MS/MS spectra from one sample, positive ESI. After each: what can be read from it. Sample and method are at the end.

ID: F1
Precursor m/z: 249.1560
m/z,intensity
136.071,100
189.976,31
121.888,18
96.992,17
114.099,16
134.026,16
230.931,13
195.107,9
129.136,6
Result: Composition C12H22N2NaO2+; not identified further. A better scan would help confirm this. Retention time: 2.6 min.
Fragment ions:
- m/z 136.071 C6H11NNaO+ (C6H11NO lost)

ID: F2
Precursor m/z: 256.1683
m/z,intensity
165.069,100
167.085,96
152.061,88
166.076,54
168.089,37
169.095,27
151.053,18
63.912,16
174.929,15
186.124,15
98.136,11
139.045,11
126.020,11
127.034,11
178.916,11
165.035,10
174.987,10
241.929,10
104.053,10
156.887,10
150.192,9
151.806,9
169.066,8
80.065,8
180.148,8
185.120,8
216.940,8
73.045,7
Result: Composition C17H22NO+; not identified further. A better scan would help confirm this. Some main peaks are unassigned, so the spectrum may be mixed. Retention time: 3.8 min.

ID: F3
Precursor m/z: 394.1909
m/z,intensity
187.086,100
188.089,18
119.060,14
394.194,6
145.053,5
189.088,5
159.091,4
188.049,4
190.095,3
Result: [M+H]+ of C23H24FN3O2, probably Pirenperone, Cc1nc2ccccn2c(=O)c1CCN1CCC(C(=O)c2ccc(F)cc2)CC1. Likely class: Organooxygen compounds. Retention time: 3.5 min.
Possible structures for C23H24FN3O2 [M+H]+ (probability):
- Pirenperone, Cc1nc2ccccn2c(=O)c1CCN1CCC(C(=O)c2ccc(F)cc2)CC1, p=0.87
- other, p=0.13

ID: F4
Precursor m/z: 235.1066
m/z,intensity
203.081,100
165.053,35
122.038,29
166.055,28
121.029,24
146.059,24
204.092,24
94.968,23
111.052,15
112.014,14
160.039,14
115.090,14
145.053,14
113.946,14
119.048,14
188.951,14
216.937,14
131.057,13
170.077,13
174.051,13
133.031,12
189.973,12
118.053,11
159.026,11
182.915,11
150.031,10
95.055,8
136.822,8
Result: [M+H]+ of C12H14N2O3; best candidate, uncertain: 2-Methoxyidazoxan, COC1(C2=NCCN2)COc2ccccc2O1. Likely class: Benzodioxanes. Retention time: 2.9 min.
Fragment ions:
- m/z 203.081 C11H11N2O2+ (CH4O lost)
- m/z 165.053 C9H9O3+ (C3H6N2 lost)
- m/z 160.039 C9H6NO2+ (C3H9NO lost)
- m/z 146.059 C9H8NO+ (C3H7NO2 lost)
- m/z 121.029 C7H5O2+ (C5H10N2O lost)
- m/z 119.048 C8H7O+ (C4H8N2O2 lost)
Possible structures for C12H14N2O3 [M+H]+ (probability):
- 2-Methoxyidazoxan, COC1(C2=NCCN2)COc2ccccc2O1, p=0.67
- other, p=0.33

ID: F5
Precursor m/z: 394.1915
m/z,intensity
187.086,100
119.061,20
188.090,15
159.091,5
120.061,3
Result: [M+H]+ of C23H24FN3O2, probably Pirenperone, Cc1nc2ccccn2c(=O)c1CCN1CCC(C(=O)c2ccc(F)cc2)CC1. Likely class: Organooxygen compounds. Retention time: 3.5 min.
Possible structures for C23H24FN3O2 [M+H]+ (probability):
- Pirenperone, Cc1nc2ccccn2c(=O)c1CCN1CCC(C(=O)c2ccc(F)cc2)CC1, p=0.87
- other, p=0.13

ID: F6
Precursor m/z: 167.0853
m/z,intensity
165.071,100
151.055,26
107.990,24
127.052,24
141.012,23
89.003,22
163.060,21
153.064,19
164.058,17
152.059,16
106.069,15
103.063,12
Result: Composition C13H11+; not identified further. Possibly formed in the source. Retention time: 3.6 min.

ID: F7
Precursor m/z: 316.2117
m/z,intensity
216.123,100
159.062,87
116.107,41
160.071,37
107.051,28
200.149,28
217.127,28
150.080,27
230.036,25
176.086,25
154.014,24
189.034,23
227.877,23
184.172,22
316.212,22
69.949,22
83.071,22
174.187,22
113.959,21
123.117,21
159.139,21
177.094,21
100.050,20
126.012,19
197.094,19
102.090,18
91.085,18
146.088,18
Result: Tentative composition C16H30NO5+. Some main peaks are unassigned, so the spectrum may be mixed. Retention time: 2.9 min.

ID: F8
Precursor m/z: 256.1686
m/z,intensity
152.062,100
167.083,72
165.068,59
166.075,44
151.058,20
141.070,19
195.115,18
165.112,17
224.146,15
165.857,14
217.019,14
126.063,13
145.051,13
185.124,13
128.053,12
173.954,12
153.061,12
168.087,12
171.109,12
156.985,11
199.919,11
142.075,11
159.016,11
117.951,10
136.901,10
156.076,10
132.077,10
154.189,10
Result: Composition C17H22NO+; not identified further. Some main peaks are unassigned, so the spectrum may be mixed. Retention time: 3.5 min.

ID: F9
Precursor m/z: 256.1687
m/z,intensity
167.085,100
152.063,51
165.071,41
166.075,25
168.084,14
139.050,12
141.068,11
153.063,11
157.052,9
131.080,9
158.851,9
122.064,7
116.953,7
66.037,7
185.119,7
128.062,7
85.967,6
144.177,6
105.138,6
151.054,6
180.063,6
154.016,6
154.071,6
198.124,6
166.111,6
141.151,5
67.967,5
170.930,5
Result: Composition C17H22NO+; not identified further. Likely class: Benzene and substituted derivatives. A better scan would help confirm this. Retention time: 3.7 min.
Fragment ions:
- m/z 167.085 C13H11+ (C4H11NO lost)
- m/z 141.068 C11H9+ (C6H13NO lost)

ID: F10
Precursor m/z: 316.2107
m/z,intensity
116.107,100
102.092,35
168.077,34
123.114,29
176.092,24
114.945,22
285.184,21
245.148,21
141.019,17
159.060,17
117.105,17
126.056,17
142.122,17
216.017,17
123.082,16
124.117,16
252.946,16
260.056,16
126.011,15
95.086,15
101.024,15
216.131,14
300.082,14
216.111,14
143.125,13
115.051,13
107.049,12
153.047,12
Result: Tentative composition C16H30NO5+. A better scan would help confirm this. Retention time: 2.9 min.
Fragment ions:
- m/z 176.092 C7H14NO4+ (C9H16O lost)
- m/z 142.122 C8H16NO+ (C8H14O4 lost)
- m/z 141.019 C6H5O4+ (C10H25NO lost)
- m/z 126.056 C6H8NO2+ (C10H22O3 lost)
- m/z 123.082 C8H11O+ (C8H19NO4 lost)
- m/z 116.107 C6H14NO+
- m/z 107.049 C7H7O+
- m/z 102.092 C5H12NO+
- m/z 101.024 C4H5O3+
- m/z 95.086 C7H11+
Possible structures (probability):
- COC(=O)CCC(=O)OCCN1C(C)(C)CC(O)CC1(C)C as [M+H]+, p=0.10
- CCC=CC[N+](C)(CCOC)CCOC(=O)CCC(=O)OC as [M]+, p=0.05
- COC(=O)CCC(=O)OCCN1C(C)(C)CCC(O)C1(C)C as [M+H]+, p=0.03
- other, p=0.82

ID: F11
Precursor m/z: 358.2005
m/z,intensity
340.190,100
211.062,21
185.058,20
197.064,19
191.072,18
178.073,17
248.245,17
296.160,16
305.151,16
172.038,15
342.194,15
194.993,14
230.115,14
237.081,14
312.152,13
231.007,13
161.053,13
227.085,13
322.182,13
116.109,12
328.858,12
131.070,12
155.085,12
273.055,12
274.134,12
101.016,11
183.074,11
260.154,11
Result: Tentative composition C21H28NO4+. Retention time: 3.0 min.
Fragment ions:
- m/z 340.190 C21H26NO3+ (H2O lost)
- m/z 322.182 C21H24NO2+ (2 H2O lost)
- m/z 305.151 C21H21O2+ (2 H2O + NH3 lost)
- m/z 296.160 C19H22NO2+ (C2H6O2 lost)
- m/z 230.115 C14H16NO2+ (C7H12O2 lost)
- m/z 227.085 C18H11+ (C3H17NO4 lost)
- m/z 185.058 C12H9O2+ (C9H19NO2 lost)
- m/z 172.038 C10H6NO2+ (C11H22O2 lost)
- m/z 155.085 C12H11+
- m/z 131.070 C6H11O3+
- m/z 116.109 C6H14NO+

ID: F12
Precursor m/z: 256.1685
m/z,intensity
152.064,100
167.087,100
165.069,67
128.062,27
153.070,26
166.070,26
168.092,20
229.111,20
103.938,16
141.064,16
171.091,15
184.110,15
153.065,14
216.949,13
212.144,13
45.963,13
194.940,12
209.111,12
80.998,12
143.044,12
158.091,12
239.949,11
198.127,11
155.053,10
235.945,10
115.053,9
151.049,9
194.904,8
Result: Composition C17H22NO+; not identified further. Some main peaks are unassigned, so the spectrum may be mixed. Retention time: 3.5 min.

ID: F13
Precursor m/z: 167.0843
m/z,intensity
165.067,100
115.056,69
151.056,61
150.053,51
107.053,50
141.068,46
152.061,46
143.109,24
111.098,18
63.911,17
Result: Tentative composition C13H11+. Some main peaks are unassigned, so the spectrum may be mixed. Retention time: 3.4 min.

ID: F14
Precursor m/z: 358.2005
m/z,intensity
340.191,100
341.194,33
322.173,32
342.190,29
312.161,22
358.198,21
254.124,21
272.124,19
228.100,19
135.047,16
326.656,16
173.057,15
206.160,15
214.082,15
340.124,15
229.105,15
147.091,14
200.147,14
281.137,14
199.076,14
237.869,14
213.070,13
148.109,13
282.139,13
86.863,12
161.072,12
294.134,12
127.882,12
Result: Composition C21H28NO4+; not identified further. Some main peaks are unassigned, so the spectrum may be mixed. Retention time: 3.0 min.

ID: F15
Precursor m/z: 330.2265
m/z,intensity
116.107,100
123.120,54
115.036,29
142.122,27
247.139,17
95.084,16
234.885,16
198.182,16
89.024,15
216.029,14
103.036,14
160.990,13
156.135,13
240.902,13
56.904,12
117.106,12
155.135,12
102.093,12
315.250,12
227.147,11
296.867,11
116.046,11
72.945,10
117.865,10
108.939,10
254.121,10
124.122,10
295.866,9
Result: Tentative composition C17H32NO5+. Some main peaks are unassigned, so the spectrum may be mixed. Retention time: 3.1 min.

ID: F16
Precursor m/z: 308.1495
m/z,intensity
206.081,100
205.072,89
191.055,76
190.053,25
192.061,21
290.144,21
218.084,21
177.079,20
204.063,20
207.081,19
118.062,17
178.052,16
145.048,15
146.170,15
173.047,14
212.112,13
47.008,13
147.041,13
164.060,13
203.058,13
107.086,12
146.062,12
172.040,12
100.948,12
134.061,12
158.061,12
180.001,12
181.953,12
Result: [M+H]+ of C16H21NO5, probably Foliosidine, COc1cc(=O)n(C)c2c(OCC(O)C(C)(C)O)cccc12. Likely class: Quinolines and derivatives. Retention time: 3.8 min.
Fragment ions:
- m/z 207.081 C15H11O+ (CH11NO4 lost)
- m/z 206.081 C11H12NO3+ (piece *Oc1cccc2c(OC)cc(=O)n(C)c12)
- m/z 204.063 C11H10NO3+ (piece *Oc1cccc2c(OC)cc(=O)n(C)c12)
- m/z 158.061 C10H8NO+ (C6H14O4 lost)
- m/z 145.048 C6H9O4+ (C10H13NO lost)
- m/z 134.061 C8H8NO+ (C8H14O4 lost)
- m/z 107.086 C8H11+
Possible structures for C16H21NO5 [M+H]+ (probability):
- Foliosidine, COc1cc(=O)n(C)c2c(OCC(O)C(C)(C)O)cccc12, p=0.83
- other, p=0.17

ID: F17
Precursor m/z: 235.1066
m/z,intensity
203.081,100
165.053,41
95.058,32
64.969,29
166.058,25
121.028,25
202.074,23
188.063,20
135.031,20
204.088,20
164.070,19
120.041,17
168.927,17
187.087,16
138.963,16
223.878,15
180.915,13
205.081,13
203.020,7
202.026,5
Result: [M+H]+ of C12H14N2O3, probably 2-Methoxyidazoxan, COC1(C2=NCCN2)COc2ccccc2O1. Retention time: 2.8 min.
Fragment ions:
- m/z 203.081 C11H11N2O2+ (CH4O lost)
- m/z 187.087 C11H11N2O+ (CH4O2 lost)
- m/z 165.053 C9H9O3+ (piece *C1(OC)COc2ccccc2O1)
- m/z 164.070 C9H10NO2+ (C3H5NO lost)
- m/z 121.028 C7H5O2+ (C5H10N2O lost)
- m/z 95.058 C5H7N2+ (C7H8O3 lost)
Possible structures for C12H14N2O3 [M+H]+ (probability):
- 2-Methoxyidazoxan, COC1(C2=NCCN2)COc2ccccc2O1, p=0.71
- other, p=0.29

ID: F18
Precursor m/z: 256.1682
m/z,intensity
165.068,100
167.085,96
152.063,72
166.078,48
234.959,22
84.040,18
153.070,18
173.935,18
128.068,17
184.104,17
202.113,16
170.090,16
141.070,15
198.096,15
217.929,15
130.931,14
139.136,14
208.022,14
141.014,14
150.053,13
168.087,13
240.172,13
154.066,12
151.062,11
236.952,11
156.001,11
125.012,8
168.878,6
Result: Composition C17H22NO+; not identified further. Some main peaks are unassigned, so the spectrum may be mixed. Retention time: 3.5 min.

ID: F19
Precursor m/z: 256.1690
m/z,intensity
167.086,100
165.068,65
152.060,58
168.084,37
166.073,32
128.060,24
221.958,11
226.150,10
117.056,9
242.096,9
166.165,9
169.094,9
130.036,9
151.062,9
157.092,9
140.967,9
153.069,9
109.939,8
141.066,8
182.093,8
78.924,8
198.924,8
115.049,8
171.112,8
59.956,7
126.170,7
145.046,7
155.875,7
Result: Composition C17H22NO+; not identified further. A better scan would help confirm this. Some main peaks are unassigned, so the spectrum may be mixed. Retention time: 3.7 min.

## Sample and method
Instrument: maXis
Preparation in this study: Stock compounds (10 mM DMSO) pooled per row into methanol, diluted to 10 µM; Kinetex C18 column, 7 min water-acetonitrile gradient with 0.1% formic acid; Bruker maXis qTOF, positive ESI, data-dependent MS/MS.
Sample metadata: extract: methanol; dose: 10 µM; run type: standard
Dataset: NIH Pharmacologically Active Library
MassIVE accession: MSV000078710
